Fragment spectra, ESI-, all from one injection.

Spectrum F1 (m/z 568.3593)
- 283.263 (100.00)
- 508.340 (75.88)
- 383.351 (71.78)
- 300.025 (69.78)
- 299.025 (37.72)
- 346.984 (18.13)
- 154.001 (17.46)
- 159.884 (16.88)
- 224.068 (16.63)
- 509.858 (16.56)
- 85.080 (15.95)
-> Tentatively the lipid LPC 18:0 (C26H54NO7P, [M+HCOO]-). (p = 0.57) The spectrum may be mixed. Elutes at 2.9 min. Collision energy 35.
Fragment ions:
- m/z 224.068 C7H15NO5P-
- m/z 283.263 C18H35O2-
- m/z 383.351 C24H47O3- loss of C3H8NO6P
- m/z 508.340 C25H51NO7P- loss of C2H4O2

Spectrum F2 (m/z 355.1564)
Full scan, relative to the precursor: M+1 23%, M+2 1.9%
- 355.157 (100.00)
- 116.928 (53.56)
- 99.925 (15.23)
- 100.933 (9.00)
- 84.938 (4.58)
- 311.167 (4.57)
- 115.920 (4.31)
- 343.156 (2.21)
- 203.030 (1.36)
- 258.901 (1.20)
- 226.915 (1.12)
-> Reads as iron adduct ion (FeC17H31O4-). (p = 0.54). Elutes at 2.9 min. Collision energy 35.

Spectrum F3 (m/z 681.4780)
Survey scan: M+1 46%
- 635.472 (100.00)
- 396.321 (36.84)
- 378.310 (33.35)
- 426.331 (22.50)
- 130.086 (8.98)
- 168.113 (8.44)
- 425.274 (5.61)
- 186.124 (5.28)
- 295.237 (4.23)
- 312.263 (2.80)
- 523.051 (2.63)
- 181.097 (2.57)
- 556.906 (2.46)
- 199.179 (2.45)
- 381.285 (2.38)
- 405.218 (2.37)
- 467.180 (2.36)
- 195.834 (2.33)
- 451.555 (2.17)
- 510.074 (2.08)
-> Ion formula C36H65N4O8-; adduct and structure open. A better scan would help confirm this. (p = 0.96). Elutes at 2.9 min. Collision energy 35.
Fragment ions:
- m/z 130.086 C6H12NO2-
- m/z 168.113 C8H14N3O-
- m/z 186.124 C8H16N3O2-
- m/z 295.237 C17H31N2O2-
- m/z 378.310 C22H40N3O2-
- m/z 396.321 C22H42N3O3-
- m/z 425.274 C21H37N4O5-
- m/z 426.331 C23H44N3O4-
- m/z 635.472 C35H63N4O6- loss of CH2O2

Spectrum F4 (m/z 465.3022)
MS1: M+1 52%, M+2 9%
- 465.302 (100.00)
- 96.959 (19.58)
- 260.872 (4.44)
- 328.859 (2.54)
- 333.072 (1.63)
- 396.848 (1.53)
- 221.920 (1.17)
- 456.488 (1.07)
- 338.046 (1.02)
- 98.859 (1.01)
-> [M-H]- of C27H46O4S; a weak lead is cholesterol sulfate, CC(C)CCCC(C)C1CCC2C3CC=C4CC(OS(=O)(=O)O)CCC4(C)C3CCC12C or something close to it. (p = 0.62). Elutes at 2.9 min. Collision energy 35.
Candidates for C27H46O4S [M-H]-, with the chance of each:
- 28% cholesterol sulfate, CC(C)CCCC(C)C1CCC2C3CC=C4CC(OS(=O)(=O)O)CCC4(C)C3CCC12C
- 3% CC(CCC(C)(C)C)C1CCC2C3CC=C4CC(OS(=O)(=O)O)CCC4(C)C3CCC12C
- 69% something else
Fragment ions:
- m/z 96.959 HO4S-
- m/z 465.302 C27H45O4S- precursor

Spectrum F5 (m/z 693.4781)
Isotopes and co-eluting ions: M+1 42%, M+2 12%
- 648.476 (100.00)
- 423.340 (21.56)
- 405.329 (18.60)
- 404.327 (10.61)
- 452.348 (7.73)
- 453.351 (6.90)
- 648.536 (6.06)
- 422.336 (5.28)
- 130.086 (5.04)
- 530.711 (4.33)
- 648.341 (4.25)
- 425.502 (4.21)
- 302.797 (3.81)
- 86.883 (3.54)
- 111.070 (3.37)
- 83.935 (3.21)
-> Formula candidates: C35H70N2O9P- 0.10. Elutes at 2.9 min. Collision energy 35.

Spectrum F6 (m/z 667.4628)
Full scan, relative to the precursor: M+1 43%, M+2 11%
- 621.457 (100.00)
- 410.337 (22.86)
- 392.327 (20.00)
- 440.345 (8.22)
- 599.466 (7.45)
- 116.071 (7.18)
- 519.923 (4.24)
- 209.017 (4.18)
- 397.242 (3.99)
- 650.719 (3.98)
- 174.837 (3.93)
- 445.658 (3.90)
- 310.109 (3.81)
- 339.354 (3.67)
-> Ion formula probably C35H63N4O8-. A better scan would help confirm this. (p = 0.79). Elutes at 2.9 min. Collision energy 35.
Fragment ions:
- m/z 116.071 C5H10NO2-
- m/z 392.327 C23H42N3O2-
- m/z 410.337 C23H44N3O3-
- m/z 440.345 C24H46N3O4-
- m/z 599.466 C33H63N2O7- loss of C2N2O
- m/z 621.457 C34H61N4O6- loss of CH2O2

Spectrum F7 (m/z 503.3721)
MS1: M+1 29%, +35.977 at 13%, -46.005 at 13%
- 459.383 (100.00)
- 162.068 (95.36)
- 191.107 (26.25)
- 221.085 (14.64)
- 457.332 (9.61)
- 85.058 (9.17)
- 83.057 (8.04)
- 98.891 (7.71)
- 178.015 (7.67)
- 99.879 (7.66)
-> Ion formula probably C31H51O5-. A better scan would help confirm this. (p = 0.77). Elutes at 2.9 min. Collision energy 35.
Fragment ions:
- m/z 191.107 C12H15O2-
- m/z 457.332 C29H45O4- loss of C2H6O
- m/z 459.383 C30H51O3- loss of CO2

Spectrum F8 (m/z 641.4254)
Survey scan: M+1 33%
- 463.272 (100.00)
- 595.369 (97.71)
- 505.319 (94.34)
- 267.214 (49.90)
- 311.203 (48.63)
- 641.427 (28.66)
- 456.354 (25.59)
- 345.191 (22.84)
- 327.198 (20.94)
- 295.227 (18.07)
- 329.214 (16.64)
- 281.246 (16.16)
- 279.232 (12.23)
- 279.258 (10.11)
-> Ion formula probably C36H65O5S2-. Some main peaks are unassigned, so the spectrum may be mixed. Elutes at 2.9 min. Collision energy 35.

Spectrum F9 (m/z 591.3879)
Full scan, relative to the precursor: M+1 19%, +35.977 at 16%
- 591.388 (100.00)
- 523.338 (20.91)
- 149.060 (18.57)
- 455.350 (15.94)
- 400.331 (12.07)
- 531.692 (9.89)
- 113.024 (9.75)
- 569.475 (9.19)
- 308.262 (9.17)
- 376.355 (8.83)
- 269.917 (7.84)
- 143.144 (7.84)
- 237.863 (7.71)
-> Ion C34H55O8-, likely [M-H]- of C34H56O8; structure open. A better scan would help confirm this. (p = 0.74). Elutes at 2.9 min. Collision energy 35.
Fragment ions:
- m/z 113.024 C5H5O3-
- m/z 143.144 C9H19O-
- m/z 149.060 C9H9O2-
- m/z 455.350 C30H47O3- loss of C4H8O5
- m/z 523.338 C33H47O5- loss of CH8O3
- m/z 591.388 C34H55O8- precursor

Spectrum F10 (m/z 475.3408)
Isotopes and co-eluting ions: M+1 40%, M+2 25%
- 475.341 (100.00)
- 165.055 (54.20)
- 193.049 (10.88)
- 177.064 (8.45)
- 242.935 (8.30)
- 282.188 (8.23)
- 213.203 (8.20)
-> Ion formula probably C29H47O5-. A better scan would help confirm this. (p = 0.87). Elutes at 2.9 min. Collision energy 35.
Fragment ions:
- m/z 165.055 C9H9O3-
- m/z 193.049 C10H9O4-
- m/z 475.341 C29H47O5- precursor

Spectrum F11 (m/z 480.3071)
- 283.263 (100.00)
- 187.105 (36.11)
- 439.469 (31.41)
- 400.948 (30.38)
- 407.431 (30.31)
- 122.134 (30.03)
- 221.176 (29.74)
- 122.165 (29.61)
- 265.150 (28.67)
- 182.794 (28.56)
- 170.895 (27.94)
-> Probably LPE 18:0, C23H48NO7P, as [M-H]-. Elutes at 2.9 min. Collision energy 35.

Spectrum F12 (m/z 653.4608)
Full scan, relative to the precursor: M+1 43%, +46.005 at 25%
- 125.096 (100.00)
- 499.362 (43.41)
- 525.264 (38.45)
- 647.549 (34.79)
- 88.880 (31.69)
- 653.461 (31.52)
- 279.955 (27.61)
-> Ion formula probably C37H65O9-. Elutes at 2.9 min. Collision energy 35.
Fragment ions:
- m/z 125.096 C8H13O-
- m/z 499.362 C28H51O7- loss of C9H14O2
- m/z 653.461 C37H65O9- precursor

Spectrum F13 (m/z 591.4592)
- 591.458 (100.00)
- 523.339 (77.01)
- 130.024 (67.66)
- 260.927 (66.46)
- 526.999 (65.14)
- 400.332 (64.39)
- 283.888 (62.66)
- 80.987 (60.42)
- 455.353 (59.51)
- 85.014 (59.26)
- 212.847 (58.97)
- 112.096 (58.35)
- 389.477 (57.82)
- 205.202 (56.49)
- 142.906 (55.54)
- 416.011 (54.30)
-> Ion formula probably C36H63O6-. A better scan would help confirm this. Some main peaks are unassigned, so the spectrum may be mixed. The spectrum may be mixed. Elutes at 2.9 min. Collision energy 35.

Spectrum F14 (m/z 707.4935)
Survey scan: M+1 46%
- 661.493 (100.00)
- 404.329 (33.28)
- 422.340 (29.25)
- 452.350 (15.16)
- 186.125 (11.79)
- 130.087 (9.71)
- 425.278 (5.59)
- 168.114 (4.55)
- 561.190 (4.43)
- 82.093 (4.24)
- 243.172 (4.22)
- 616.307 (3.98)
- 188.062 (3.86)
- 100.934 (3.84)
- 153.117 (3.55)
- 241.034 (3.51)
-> Formula candidates: C38H67N4O8- 0.09; C36H72N2O9P- 0.08. Elutes at 2.9 min. Collision energy 35.

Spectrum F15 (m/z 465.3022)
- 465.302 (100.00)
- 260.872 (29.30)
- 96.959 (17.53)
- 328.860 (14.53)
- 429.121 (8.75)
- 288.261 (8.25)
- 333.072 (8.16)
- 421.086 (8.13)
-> Ion formula probably C27H45O4S-. The spectrum may be mixed. Elutes at 2.9 min. Collision energy 35.

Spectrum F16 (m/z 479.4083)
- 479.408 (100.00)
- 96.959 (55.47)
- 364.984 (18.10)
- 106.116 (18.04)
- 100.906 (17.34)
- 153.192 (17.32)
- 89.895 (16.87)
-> Ion formula probably C30H55O4-. A better scan would help confirm this. The spectrum may be mixed. Elutes at 2.9 min. Collision energy 35.

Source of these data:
Organism: Homo sapiens
MS platform: Obitrap ID-X Tribrid
Decomposition stage: Skeletonised
Method: HILIC, negative ESI, metabolomics
Time: 219 days post-mortem
Clinical group: deceased body donor
Material: tibial bone
Project: The “ForensOMICS” approach to forensic post-mortem interval estimation: combining metabolomics, lipidomics and proteomics for the analysis human skeletal remains
Accession: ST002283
